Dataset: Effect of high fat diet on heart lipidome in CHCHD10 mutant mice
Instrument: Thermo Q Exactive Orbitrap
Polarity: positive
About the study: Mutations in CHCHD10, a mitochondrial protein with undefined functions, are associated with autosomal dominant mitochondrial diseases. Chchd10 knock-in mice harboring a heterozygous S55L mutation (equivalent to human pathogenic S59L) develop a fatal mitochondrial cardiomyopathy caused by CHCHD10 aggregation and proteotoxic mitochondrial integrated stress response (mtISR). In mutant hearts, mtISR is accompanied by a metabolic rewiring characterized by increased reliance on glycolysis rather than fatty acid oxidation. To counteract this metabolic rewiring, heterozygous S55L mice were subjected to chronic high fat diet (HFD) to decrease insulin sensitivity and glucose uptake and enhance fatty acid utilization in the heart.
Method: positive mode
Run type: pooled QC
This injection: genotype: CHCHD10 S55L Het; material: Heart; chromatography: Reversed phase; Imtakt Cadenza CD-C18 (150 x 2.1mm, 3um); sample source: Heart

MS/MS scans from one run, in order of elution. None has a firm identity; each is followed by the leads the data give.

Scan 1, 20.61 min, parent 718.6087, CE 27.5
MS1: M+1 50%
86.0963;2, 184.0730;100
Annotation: Best ion formula, uncertain: C41H85NO6P+.

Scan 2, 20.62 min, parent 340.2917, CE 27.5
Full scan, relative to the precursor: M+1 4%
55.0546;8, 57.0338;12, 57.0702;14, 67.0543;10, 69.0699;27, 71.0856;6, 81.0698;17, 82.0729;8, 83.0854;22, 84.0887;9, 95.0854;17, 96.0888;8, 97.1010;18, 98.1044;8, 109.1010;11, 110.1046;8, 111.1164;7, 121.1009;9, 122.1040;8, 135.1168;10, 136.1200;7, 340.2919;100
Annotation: Small ions: 135.1168 C10H15+, 121.1009 C9H13+, 111.1164 C8H15+, 109.1010 C8H13+, 97.1010 C7H13+, 95.0854 C7H11+, 83.0854 C6H11+, 81.0698 C6H9+, 71.0856 C5H11+, 69.0699 C5H9+, 67.0543 C5H7+, 57.0702 C4H9+, 57.0338 C3H5O+, 55.0546 C4H7+.

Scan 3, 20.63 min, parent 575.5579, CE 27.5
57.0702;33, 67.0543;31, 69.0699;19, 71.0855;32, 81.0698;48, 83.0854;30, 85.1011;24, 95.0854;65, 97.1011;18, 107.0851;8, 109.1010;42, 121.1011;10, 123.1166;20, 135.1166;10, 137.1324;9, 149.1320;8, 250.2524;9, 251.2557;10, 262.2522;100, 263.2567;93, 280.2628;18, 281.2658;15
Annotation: [M+H-H2O]+ of Cer 38:2;O2, C38H73NO3. What was isolated is the M+1 isotope of that ion. The spectrum may be mixed.

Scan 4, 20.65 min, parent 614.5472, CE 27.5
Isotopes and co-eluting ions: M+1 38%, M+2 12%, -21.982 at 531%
89.0597;1, 133.0863;1, 337.2732;1 C21H37O3+, 348.2929;1, 359.2565;1, 550.5552;3 C36H72NO2+, 596.5390;1 C38H71NNaO2+, 614.5468;100 C38H73NNaO3+ precursor
Annotation: Tentatively the lipid Cer 38:2;O2 (C38H73NO3, [M+Na]+). Another ion of the same compound would help confirm this.

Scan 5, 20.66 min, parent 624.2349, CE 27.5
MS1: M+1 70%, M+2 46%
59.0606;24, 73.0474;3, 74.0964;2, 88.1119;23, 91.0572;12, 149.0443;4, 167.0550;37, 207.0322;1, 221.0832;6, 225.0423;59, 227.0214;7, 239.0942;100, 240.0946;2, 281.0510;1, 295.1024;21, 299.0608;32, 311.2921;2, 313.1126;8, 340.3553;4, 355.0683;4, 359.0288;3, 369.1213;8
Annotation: Likely siloxane background ion.

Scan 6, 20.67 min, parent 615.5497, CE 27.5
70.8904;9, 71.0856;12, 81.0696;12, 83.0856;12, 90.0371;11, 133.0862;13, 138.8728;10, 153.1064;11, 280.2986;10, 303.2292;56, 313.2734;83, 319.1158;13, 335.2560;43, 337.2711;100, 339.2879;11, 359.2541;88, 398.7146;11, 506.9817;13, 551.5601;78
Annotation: Small ions: 133.0862 C6H13O3+, 83.0856 C6H11+, 81.0696 C6H9+, 71.0856 C5H11+. The spectrum may be mixed.

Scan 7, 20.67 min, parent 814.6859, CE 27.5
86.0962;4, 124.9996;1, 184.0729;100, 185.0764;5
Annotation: [M+H]+ of SM 42:2;O2, C47H93N2O6P. What was isolated is the M+1 isotope of that ion. The spectrum may be mixed.

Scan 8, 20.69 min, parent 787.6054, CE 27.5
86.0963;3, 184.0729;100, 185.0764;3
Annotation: Composition C44H85NO8P+; not identified further. Class: Glycerophospholipids. What was isolated is the M+1 isotope of that ion. The spectrum may be mixed.

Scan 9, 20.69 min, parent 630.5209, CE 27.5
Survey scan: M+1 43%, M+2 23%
58.8937;5, 81.0700;7 C6H9+, 83.0856;5 C6H11+, 85.1012;5 C6H13+, 88.1119;8 C5H14N+, 90.0442;5, 121.1005;6 C9H13+, 217.2180;6, 241.0922;6, 242.9385;5, 252.2674;8 C17H34N+, 264.2673;100 C18H34N+, 282.2796;19 C18H36NO+, 341.3041;8 C21H41O3+, 589.5394;18, 630.5226;9 C38H73KNO3+ precursor
Annotation: Tentatively the lipid Cer 38:2;O2 (C38H73NO3, [M+K]+). Another ion of the same compound would help confirm this.

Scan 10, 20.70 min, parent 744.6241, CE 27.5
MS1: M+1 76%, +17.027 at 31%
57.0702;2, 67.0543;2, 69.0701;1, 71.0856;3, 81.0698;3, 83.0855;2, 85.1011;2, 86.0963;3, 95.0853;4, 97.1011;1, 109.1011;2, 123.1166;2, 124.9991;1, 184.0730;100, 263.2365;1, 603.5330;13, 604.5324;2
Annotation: Best ion formula, uncertain: C43H87NO6P+.
Chance of each structure for C43H87NO6P [M]+: CCCCCCCCCCCCCCCCCC(=O)C(COP(=O)(O)OCC[N+](C)(C)C)C(=O)CCCCCCCCCCCCCCCCC (0.12); none of these (0.88)

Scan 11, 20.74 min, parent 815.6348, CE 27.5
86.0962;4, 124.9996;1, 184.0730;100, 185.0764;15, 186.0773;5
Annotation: [M+H]+ of PC 38:2, C46H88NO8P. What was isolated is the M+1 isotope of that ion. The spectrum may be mixed.

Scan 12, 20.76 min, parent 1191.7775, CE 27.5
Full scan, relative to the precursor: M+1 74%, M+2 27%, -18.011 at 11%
55.0545;4 C4H7+, 57.0702;4, 67.0543;12 C5H7+, 69.0699;11 C5H9+, 81.0698;19 C6H9+, 83.0854;12 C6H11+, 93.0698;5 C7H9+, 95.0854;23 C7H11+, 97.1010;12 C7H13+, 107.0853;4 C8H11+, 109.1010;15 C8H13+, 111.1167;6 C8H15+, 121.1010;10 C9H13+, 123.1167;7 C9H15+, 135.1163;9 C10H15+, 149.1323;7 C11H17+, 163.1479;5 C12H19+, 263.2350;5, 265.2520;10 C18H33O+, 339.2886;100 C21H39O3+, 601.5180;47, 602.5188;4
Annotation: [M+H]+ of C63H116O16P2; a weak lead is CCCCCC=CCC=CCCCCCCCC(=O)OC(COC(=O)CCCCCCCC=CCCCCCCCC)COP(=O)(O)OCC(O)COP(=O)(O)OCC(O)COC(=O)CCCCCCCC=CCCCCCCCC or something close to it. Class: Glycerophospholipids.

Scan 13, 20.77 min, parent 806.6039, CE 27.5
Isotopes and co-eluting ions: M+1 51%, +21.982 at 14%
57.0338;35 C3H5O+, 57.0702;53 C4H9+, 67.0543;39 C5H7+, 71.0855;59 C5H11+, 79.0541;28 C6H7+, 81.0698;53 C6H9+, 85.1011;45 C6H13+, 91.0541;33 C7H7+, 93.0698;47 C7H9+, 95.0854;52 C7H11+, 105.0697;24 C8H9+, 107.0853;29 C8H11+, 109.1009;24 C8H13+, 119.0854;40 C9H11+, 121.1008;31 C9H13+, 131.0854;21 C10H11+, 184.0730;100, 361.2728;44 C23H37O3+, 387.2885;90 C25H39O3+, 415.3210;27 C27H43O3+, 420.3216;25 C22H47NO4P+, 446.3382;25 C24H49NO4P+
Annotation: Best ion formula, uncertain: C47H85NO7P+.

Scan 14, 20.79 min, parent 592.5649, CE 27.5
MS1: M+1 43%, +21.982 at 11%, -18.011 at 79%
60.0446;1, 95.0853;1, 109.1010;1, 250.2524;11 C17H32N+, 262.2523;100 C18H32N+, 263.2566;1, 264.2664;1, 280.2627;15 C18H34NO+, 312.3256;2, 556.5432;1, 574.5546;1
Annotation: Probably Cer 38:2;O2, C38H73NO3, as [M+H]+.

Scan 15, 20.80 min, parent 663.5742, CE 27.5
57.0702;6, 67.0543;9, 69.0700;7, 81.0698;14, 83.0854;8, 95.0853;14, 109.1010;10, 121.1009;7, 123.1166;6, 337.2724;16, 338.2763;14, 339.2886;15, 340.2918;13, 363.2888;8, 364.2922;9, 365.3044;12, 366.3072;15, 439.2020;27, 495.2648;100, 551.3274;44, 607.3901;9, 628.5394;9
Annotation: Composition C41H76NO5+; not identified further. What was isolated is the M+1 isotope of that ion. The spectrum may be mixed.

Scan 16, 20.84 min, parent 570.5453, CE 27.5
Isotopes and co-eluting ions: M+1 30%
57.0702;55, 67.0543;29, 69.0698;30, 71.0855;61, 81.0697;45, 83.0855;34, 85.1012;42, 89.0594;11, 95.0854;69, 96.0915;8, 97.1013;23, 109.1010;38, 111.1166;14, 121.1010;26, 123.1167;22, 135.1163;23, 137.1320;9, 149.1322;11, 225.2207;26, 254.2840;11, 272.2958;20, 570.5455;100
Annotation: Candidate ion formulas, none certain: C35H72NO4+ 0.85. Assuming C35H72NO4+: fragments: 254.2840 C17H36N+, 225.2207 C15H29O+, 149.1322 C11H17+, 137.1320 C10H17+, 135.1163 C10H15+, 123.1167 C9H15+, 121.1010 C9H13+, 111.1166 C8H15+, 109.1010 C8H13+, 97.1013 C7H13+, 95.0854 C7H11+, 85.1012 C6H13+, 83.0855 C6H11+, 81.0697 C6H9+, 71.0855 C5H11+, 69.0698 C5H9+, 67.0543 C5H7+, 57.0702 C4H9+.

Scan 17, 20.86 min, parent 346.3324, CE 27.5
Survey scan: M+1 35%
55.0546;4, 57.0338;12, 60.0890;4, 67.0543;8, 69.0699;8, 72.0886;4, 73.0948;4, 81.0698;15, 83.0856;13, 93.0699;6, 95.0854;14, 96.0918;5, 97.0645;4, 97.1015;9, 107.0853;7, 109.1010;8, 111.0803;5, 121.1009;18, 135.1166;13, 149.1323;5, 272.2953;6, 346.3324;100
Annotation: Small ions: 135.1166 C10H15+, 121.1009 C9H13+, 111.0803 C7H11O+, 109.1010 C8H13+, 107.0853 C8H11+, 97.1015 C7H13+, 97.0645 C6H9O+, 95.0854 C7H11+, 93.0699 C7H9+, 83.0856 C6H11+, 81.0698 C6H9+, 69.0699 C5H9+, 67.0543 C5H7+, 57.0338 C3H5O+, 55.0546 C4H7+.

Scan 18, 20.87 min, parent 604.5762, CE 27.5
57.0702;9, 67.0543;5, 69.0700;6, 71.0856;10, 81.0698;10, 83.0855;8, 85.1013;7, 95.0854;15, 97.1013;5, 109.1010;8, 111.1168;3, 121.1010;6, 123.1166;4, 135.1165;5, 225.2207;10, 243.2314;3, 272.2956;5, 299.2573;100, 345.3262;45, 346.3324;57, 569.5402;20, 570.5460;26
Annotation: Neutral losses: H2O + NH3 to 569.5402. Small ions: 135.1165 C10H15+, 121.1010 C9H13+, 109.1010 C8H13+, 97.1013 C7H13+, 95.0854 C7H11+, 85.1013 C6H13+, 83.0855 C6H11+, 81.0698 C6H9+, 71.0856 C5H11+, 69.0700 C5H9+, 67.0543 C5H7+, 57.0702 C4H9+.

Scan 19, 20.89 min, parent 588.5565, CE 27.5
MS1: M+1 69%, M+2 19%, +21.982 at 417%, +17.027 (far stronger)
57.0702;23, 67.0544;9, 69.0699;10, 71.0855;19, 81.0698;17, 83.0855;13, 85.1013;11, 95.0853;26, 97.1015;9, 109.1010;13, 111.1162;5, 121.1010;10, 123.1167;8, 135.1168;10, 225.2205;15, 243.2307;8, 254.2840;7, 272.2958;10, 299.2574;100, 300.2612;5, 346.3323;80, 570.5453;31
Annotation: Neutral losses: H2O to 570.5453. Candidate ion formulas, none certain: C35H74NO5+ 0.81. The first would be C35H73NO5 as [M+H]+. Assuming C35H74NO5+: fragments: 570.5453 C35H72NO4+, 346.3323 C20H44NO3+, 299.2574 C18H35O3+, 254.2840 C17H36N+, 243.2307 C15H31O2+, 225.2205 C15H29O+, 135.1168 C10H15+, 123.1167 C9H15+, 121.1010 C9H13+, 111.1162 C8H15+, 109.1010 C8H13+, 97.1015 C7H13+, 95.0853 C7H11+, 85.1013 C6H13+, 83.0855 C6H11+, 81.0698 C6H9+, 71.0855 C5H11+, 69.0699 C5H9+, 67.0544 C5H7+, 57.0702 C4H9+.

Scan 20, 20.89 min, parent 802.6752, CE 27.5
60.0447;3, 86.0963;3, 120.9658;1, 164.0081;2, 184.0729;100, 185.0765;4, 264.2679;2, 282.2784;3, 300.2886;3, 318.2985;1, 340.3575;1, 604.6014;1, 622.6119;6 C40H80NO3+
Annotation: Best ion formula, uncertain: C45H93N3O6P+. Another ion of the same compound would help confirm this. The spectrum may be mixed.

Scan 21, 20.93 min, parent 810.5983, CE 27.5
71.0729;2, 86.0963;37 C5H12N+, 87.0995;4, 146.9814;35, 147.9849;1, 184.0730;67, 587.5920;3, 605.6056;2, 626.5828;27, 627.5873;100, 628.5903;2, 750.5737;6, 751.5790;32
Annotation: C46H85NO8P+; most likely C46H84NO8P as [M+H]+. No structure assigned. Class: Glycerophospholipids. The spectrum may be mixed.

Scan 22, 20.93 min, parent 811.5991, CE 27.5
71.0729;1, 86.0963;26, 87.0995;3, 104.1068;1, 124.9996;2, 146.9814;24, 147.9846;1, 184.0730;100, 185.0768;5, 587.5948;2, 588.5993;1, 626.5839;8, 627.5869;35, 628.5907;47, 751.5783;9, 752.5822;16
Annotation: Probably PC 38:4, C46H84NO8P, as [M+H]+. What was isolated is the M+1 isotope of that ion. The spectrum may be mixed.
